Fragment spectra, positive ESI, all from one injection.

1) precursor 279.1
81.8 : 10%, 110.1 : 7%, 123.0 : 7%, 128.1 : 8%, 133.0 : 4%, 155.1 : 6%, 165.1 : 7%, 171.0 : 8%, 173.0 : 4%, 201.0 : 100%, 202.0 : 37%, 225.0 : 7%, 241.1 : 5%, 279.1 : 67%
The ion is C18H16OP+. This scan alone may not settle the call. Eluted at 14.5 min. CE 15.

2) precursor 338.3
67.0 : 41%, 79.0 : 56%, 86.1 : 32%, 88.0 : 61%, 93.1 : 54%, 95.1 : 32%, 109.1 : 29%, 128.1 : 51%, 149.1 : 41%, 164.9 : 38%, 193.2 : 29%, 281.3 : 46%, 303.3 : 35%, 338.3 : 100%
Ion formula probably C22H44NO+. The call may need more than this one scan. Eluted at 14.6 min. CE 15.

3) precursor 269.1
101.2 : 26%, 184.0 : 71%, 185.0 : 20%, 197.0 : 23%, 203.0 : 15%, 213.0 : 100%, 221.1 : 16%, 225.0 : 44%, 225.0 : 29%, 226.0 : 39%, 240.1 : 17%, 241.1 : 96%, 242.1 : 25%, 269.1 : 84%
Ion formula probably C17H17OS+. This scan alone may not settle the call. Eluted at 14.5 min. CE 15.

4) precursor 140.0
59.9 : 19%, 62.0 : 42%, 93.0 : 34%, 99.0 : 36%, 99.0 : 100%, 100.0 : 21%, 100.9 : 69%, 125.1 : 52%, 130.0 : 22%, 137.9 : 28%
Likely inorganic or metal-containing ion. This scan alone may not settle the call. Confidence 0.76. Eluted at 14.5 min. CE 15.

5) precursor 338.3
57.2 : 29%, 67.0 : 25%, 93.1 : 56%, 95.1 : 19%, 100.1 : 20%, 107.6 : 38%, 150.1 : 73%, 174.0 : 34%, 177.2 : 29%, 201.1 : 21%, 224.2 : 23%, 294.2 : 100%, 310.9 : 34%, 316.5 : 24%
Ion formula probably C22H44NO+. The call may need more than this one scan. Eluted at 14.5 min. CE 15.

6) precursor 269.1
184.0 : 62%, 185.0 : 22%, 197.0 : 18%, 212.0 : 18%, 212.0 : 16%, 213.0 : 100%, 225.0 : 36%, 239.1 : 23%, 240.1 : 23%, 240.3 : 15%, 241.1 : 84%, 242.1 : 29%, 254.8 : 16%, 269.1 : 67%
Ion formula probably C17H17OS+. This scan alone may not settle the call. Eluted at 14.5 min. CE 15.

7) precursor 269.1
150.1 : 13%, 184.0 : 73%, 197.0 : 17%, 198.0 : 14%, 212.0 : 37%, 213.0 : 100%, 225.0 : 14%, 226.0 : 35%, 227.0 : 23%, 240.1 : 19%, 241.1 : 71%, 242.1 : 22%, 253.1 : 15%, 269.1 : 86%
Ion formula probably C17H17OS+. This scan alone may not settle the call. Eluted at 14.5 min. CE 15.

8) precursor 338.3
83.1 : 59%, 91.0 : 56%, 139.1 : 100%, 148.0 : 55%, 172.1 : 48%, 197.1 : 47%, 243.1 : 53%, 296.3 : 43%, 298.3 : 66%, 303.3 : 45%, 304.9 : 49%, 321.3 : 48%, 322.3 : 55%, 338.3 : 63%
Ion formula probably C22H44NO+. The call may need more than this one scan. Eluted at 14.5 min. CE 15.

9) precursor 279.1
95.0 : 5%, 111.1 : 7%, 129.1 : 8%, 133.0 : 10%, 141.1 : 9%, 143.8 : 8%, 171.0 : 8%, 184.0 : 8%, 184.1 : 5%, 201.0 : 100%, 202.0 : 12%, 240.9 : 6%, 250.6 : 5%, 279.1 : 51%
The ion is C18H16OP+. This scan alone may not settle the call. Eluted at 14.5 min. CE 15.

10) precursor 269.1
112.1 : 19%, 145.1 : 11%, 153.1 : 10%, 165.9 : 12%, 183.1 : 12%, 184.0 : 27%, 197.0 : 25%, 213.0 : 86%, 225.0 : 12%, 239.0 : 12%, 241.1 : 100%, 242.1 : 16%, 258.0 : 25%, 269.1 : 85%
Ion formula probably C17H17OS+. This scan alone may not settle the call. Eluted at 14.6 min. CE 15.

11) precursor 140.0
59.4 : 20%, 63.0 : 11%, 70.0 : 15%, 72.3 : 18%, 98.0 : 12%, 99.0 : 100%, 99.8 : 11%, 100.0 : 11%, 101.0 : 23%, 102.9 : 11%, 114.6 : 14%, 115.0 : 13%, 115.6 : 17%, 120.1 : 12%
Likely inorganic or metal-containing ion. This scan alone may not settle the call. Confidence 0.77. Eluted at 14.5 min. CE 15.

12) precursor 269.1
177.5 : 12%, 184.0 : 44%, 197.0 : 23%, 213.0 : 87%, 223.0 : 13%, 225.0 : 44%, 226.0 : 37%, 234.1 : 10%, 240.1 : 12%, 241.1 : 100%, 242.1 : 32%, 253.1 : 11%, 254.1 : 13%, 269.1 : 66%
Ion formula probably C17H17OS+. This scan alone may not settle the call. Eluted at 14.5 min. CE 15.

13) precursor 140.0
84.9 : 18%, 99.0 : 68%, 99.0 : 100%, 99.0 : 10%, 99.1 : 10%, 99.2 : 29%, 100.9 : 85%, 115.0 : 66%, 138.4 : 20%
Likely inorganic or metal-containing ion. This scan alone may not settle the call. Confidence 0.74. Eluted at 14.5 min. CE 15.

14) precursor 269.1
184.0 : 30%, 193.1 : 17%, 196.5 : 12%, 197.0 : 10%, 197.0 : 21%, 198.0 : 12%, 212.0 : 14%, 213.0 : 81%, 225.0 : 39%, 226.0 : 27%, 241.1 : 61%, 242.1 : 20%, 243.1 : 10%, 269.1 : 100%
Ion formula probably C17H17OS+. This scan alone may not settle the call. Eluted at 14.5 min. CE 15.

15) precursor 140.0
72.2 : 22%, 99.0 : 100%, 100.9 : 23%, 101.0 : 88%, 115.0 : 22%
Likely inorganic or metal-containing ion. This scan alone may not settle the call. Confidence 0.77. Eluted at 14.5 min. CE 15.

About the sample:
Instrument: Waters SYNAPT G2-S
